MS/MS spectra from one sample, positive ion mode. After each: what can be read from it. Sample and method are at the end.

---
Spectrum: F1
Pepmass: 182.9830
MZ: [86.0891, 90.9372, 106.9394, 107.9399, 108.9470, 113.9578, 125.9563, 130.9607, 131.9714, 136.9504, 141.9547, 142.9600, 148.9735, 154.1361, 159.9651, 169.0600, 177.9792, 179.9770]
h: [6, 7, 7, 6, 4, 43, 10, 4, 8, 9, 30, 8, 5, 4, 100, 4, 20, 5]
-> Reads as inorganic or metal-containing ion. Confidence 0.80. RT 0.8 min.

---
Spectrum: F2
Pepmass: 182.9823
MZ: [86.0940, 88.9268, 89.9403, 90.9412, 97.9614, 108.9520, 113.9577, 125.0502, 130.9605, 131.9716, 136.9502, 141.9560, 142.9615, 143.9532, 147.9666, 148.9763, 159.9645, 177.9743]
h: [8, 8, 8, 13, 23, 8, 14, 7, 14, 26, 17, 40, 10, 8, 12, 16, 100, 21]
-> Reads as inorganic or metal-containing ion. Confidence 0.80. RT 1.2 min.

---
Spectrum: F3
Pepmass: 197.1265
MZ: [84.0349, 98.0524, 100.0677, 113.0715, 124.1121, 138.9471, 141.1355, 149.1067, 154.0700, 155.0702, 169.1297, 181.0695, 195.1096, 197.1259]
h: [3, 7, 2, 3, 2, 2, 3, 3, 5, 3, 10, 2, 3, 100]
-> Unknown. RT 1.7 min.

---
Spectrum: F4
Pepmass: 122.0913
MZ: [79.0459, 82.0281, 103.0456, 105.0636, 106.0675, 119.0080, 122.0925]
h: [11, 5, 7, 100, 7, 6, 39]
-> Losses from the precursor: NH3 to 105.0636. RT 1.7 min.

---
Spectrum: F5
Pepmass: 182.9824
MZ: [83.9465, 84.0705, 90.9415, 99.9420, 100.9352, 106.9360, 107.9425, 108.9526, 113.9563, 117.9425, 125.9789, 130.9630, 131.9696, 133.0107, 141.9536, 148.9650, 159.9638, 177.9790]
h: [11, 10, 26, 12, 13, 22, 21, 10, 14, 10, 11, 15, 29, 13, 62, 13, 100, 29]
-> Reads as inorganic or metal-containing ion. A better scan would help confirm this. Confidence 0.75. RT 1.8 min.

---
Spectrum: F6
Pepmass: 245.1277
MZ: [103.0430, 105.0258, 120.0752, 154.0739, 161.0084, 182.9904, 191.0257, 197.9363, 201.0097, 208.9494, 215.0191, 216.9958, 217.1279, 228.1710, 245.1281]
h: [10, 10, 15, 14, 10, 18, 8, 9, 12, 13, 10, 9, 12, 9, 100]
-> Best ion formula, uncertain: C14H17N2O2+. A better scan would help confirm this. RT 2.1 min.

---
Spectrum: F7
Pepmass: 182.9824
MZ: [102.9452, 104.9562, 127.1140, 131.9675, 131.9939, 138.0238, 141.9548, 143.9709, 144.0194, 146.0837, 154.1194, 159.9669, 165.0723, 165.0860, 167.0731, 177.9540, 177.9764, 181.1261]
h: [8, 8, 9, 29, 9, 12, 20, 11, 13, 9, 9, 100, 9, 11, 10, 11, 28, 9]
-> Reads as inorganic or metal-containing ion. A better scan would help confirm this. Confidence 0.77. RT 2.1 min.

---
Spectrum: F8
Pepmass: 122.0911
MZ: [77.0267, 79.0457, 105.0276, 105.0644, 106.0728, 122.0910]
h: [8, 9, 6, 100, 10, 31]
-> Losses from the precursor: NH3 to 105.0644. RT 2.2 min.

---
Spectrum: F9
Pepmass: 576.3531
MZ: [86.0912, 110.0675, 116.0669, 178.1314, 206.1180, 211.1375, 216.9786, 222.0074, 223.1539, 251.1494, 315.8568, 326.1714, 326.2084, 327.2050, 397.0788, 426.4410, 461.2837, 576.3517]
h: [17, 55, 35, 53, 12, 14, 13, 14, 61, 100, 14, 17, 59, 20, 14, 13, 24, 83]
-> Best ion formula, uncertain: C28H46N7O6+. Confidence 0.58. RT 2.5 min.
Chance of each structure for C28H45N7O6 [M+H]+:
  CC(C)CC(NC(=O)C1CCCN1C(=O)C(CC(C)C)NC(=O)C(N)Cc1cnc[nH]1)C(=O)N1CCCC1C(=O)O 0.20
  CCC(C)C(NC(=O)C1CCCN1C(=O)C(NC(=O)C(N)Cc1cnc[nH]1)C(C)CC)C(=O)N1CCCC1C(=O)O (in silico) 0.04
  something else 0.76
Fragment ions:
  576.3517 C28H46N7O6+ precursor
  461.2837 C23H37N6O4+
  327.2050 C20H27N2O2+
  206.1180 C12H16NO2+

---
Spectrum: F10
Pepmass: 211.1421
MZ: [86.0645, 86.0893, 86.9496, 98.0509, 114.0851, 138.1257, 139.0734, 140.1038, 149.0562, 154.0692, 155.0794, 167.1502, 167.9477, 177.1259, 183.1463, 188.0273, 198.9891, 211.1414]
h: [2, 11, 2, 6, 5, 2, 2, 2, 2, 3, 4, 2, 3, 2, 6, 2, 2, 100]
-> Losses from the precursor: CO to 183.1463, C4H8 to 155.0794. RT 3.0 min.

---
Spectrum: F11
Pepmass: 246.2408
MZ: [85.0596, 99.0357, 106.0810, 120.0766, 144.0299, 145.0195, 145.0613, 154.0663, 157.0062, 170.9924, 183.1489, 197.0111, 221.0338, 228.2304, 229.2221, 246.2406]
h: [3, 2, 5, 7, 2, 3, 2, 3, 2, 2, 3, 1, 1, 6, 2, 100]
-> Best ion formula, uncertain: C14H32NO2+. A better scan would help confirm this. RT 3.0 min.

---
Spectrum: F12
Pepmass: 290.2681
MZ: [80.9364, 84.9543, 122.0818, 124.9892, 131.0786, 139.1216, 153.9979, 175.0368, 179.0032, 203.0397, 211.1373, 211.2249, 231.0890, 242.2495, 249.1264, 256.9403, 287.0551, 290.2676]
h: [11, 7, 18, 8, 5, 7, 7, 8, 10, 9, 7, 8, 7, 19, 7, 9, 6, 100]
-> Best ion formula, uncertain: C16H36NO3+. A better scan would help confirm this. RT 3.4 min.

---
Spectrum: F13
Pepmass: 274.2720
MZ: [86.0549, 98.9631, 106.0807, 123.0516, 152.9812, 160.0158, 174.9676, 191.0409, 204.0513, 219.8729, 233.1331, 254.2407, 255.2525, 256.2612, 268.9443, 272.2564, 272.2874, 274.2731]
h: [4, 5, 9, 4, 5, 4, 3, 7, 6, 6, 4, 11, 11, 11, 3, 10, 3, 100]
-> Best ion formula, uncertain: C16H36NO2+. A better scan would help confirm this. RT 3.5 min.

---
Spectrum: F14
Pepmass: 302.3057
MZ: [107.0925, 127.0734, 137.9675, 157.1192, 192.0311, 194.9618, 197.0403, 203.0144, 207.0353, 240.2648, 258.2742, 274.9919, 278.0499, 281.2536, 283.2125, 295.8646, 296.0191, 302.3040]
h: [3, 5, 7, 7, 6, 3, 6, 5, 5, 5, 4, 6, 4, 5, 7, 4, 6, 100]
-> Best ion formula, uncertain: C18H40NO2+. RT 3.9 min.

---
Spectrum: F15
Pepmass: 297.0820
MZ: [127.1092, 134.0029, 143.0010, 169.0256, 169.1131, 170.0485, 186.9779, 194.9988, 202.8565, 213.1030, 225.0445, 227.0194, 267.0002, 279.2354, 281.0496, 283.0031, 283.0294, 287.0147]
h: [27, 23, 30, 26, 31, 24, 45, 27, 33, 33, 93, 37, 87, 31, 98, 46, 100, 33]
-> Best ion formula, uncertain: C12H13F3N2NaO2+. Some main peaks are unassigned, so the spectrum may be mixed. RT 4.2 min.

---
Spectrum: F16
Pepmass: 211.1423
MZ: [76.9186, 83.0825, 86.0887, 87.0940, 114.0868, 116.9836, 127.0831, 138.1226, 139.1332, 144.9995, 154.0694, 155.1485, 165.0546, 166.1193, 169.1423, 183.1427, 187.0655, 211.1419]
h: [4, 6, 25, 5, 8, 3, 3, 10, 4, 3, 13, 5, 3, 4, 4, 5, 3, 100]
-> Ion formula C11H19N2O2+; adduct and structure open. A better scan would help confirm this. RT 4.7 min.

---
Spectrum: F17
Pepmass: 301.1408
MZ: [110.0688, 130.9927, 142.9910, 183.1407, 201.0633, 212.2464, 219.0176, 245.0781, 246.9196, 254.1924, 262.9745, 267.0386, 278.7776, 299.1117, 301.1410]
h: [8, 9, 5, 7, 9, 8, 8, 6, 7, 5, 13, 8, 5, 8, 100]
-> Best ion formula, uncertain: C16H22NaO4+. A better scan would help confirm this. RT 5.0 min.

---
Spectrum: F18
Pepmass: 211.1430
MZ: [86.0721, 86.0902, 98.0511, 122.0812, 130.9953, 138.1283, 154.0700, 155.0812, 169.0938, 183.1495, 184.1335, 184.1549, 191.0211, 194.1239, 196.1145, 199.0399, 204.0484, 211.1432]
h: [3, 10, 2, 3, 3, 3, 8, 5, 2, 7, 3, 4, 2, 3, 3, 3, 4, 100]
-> Ion formula C11H19N2O2+; adduct and structure open. A better scan would help confirm this. RT 5.5 min.

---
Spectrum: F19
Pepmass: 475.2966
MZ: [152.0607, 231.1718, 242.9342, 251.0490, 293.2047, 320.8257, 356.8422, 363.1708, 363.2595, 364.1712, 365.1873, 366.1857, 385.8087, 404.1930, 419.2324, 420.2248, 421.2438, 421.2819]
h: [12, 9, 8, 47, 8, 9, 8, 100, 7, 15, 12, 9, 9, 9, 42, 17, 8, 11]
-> Ion C28H44O4P+, likely [M+H]+ of C28H43O4P; structure open. Confidence 0.75. RT 6.5 min.
Chance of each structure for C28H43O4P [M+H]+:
  CC(C)(C)CC(C)(C)c1ccc(OP(=O)(O)Oc2ccc(C(C)(C)CC(C)(C)C)cc2)cc1 0.38
  bis(4-octylphenyl) hydrogen phosphate, CCCCCCCCc1ccc(OP(=O)(O)Oc2ccc(CCCCCCCC)cc2)cc1 0.09
  bis(4-tert-butylphenyl) 2-ethylhexyl phosphate, CCCCC(CC)COP(=O)(Oc1ccc(C(C)(C)C)cc1)Oc1ccc(C(C)(C)C)cc1 0.05
  bis(2,4-ditert-butylphenyl) hydrogen phosphate, CC(C)(C)c1ccc(OP(=O)(O)Oc2ccc(C(C)(C)C)cc2C(C)(C)C)c(C(C)(C)C)c1 0.04
  something else 0.44
Fragment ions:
  419.2324 C24H36O4P+
  365.1873 C20H30O4P+
  363.1708 C20H28O4P+
  152.0607 C12H8+•

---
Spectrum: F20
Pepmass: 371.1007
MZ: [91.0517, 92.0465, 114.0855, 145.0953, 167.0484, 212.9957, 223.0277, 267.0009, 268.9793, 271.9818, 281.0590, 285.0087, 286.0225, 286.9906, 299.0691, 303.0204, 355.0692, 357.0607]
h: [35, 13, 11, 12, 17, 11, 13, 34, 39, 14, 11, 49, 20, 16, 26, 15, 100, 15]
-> Reads as siloxane background ion. A better scan would help confirm this. Confidence 0.93. RT 6.7 min.

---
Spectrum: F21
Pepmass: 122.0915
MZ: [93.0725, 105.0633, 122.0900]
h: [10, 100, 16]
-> Best ion formula, uncertain: C3H12N3O2+. A better scan would help confirm this. RT 6.9 min.

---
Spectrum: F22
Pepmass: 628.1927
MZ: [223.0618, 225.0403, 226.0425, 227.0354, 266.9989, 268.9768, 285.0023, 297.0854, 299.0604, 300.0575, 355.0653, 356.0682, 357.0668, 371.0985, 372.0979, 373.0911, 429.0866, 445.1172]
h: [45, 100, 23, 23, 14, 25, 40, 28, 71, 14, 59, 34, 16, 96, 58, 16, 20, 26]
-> Reads as siloxane background ion. A better scan would help confirm this. Confidence 0.93. RT 7.4 min.

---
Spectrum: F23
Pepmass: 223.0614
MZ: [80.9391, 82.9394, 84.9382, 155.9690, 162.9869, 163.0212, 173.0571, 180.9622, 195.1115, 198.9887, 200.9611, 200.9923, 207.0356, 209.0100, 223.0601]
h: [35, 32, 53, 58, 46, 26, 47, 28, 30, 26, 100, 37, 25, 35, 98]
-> Best ion formula, uncertain: C11H11O5+. May be an in-source fragment. Some main peaks are unassigned, so the spectrum may be mixed. RT 7.4 min.

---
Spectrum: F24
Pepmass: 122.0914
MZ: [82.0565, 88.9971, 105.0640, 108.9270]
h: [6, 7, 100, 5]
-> Ion formula C3H12N3O2+; adduct and structure open. A better scan would help confirm this. RT 7.7 min.

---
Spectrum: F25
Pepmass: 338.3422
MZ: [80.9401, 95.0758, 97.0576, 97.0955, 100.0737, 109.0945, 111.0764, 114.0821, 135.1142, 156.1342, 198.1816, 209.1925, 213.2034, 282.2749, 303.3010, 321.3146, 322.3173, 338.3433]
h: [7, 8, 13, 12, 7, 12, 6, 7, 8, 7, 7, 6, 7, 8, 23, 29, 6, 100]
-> A weak lead: FA 22:1 amide, C22H43NO, [M+H]+. RT 7.8 min.

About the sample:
Study organism: Homo sapiens
MS platform: maXis
This injection: extract: SPE, 100% methanol elution; strain: Rothia mucilaginosa CC87LB; medium: tryptic soy broth; setting: aerobic; method: C18 reverse phase, positive ESI, maXis Impact HD; material: culture supernatant
Dataset: HMP cultures full set
